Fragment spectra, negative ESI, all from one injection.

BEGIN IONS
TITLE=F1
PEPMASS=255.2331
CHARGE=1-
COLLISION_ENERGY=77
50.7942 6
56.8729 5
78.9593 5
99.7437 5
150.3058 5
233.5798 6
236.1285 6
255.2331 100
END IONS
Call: Ion formula C16H31O2-; adduct and structure open. This scan alone may not settle the call. Eluted at 12.8 min.

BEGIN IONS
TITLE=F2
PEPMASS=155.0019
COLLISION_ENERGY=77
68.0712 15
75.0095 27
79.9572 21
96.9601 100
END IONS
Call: Ion C3H7O5S-, likely [M-H]- of C3H8O5S; structure open. Eluted at 12.8 min.
Assigned peaks: m/z 96.9601 HO4S- (C3H6O lost); m/z 75.0095 C2H3O3- (CH4O2S lost)

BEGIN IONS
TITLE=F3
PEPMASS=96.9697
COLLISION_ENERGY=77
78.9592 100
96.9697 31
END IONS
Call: Ion formula CH2ClO3-; adduct and structure open. This scan alone may not settle the call. Eluted at 12.8 min.
Assigned peaks: m/z 96.9697 CH2ClO3- precursor; m/z 78.9592 CClO2- (H2O lost)
Possible structures for CH3ClO3 [M-H]- (probability): 22% chloromethanetriol, OC(O)(O)Cl; 78% something else

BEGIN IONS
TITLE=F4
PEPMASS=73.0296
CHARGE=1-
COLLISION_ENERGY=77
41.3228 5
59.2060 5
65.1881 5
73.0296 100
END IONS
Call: Ion formula C3H5O2-; adduct and structure open. This scan alone may not settle the call. Eluted at 12.8 min.

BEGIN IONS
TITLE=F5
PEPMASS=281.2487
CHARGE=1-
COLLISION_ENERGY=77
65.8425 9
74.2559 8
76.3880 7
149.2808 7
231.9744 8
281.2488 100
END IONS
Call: Ion formula C18H33O2-; adduct and structure open. This scan alone may not settle the call. Eluted at 12.8 min.

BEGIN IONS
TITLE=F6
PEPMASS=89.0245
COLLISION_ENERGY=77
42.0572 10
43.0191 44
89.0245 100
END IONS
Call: Ion formula C3H5O3-; adduct and structure open. This scan alone may not settle the call. Eluted at 12.8 min.
Assigned peaks: m/z 89.0245 C3H5O3- precursor; m/z 43.0191 C2H3O- (CH2O2 lost)

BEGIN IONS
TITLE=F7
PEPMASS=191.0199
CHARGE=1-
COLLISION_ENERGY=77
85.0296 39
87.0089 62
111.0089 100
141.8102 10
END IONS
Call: [M-H]- of C6H8O7; probably Citric acid, O=C(O)CC(O)(CC(=O)O)C(=O)O or a near isomer. Eluted at 12.8 min.
Assigned peaks: m/z 111.0089 C5H3O3- (CH4O4 lost); m/z 87.0089 C3H3O3-; m/z 85.0296 C4H5O2-
Possible structures for C6H8O7 [M-H]- (probability): 44% Citric acid, O=C(O)CC(O)(CC(=O)O)C(=O)O; 56% something else

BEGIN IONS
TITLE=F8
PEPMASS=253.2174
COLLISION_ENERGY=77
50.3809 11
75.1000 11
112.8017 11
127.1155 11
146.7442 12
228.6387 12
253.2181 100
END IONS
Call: Ion formula C16H29O2-; adduct and structure open. This scan alone may not settle the call. Eluted at 12.8 min.

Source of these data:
Organism: Escherichia coli
Acquired on: Thermo Orbitrap Exploris 240
Sample: time: 2 h; strain: clinical isolate; dose: 4x MIC; material: bacterial cell pellet
Data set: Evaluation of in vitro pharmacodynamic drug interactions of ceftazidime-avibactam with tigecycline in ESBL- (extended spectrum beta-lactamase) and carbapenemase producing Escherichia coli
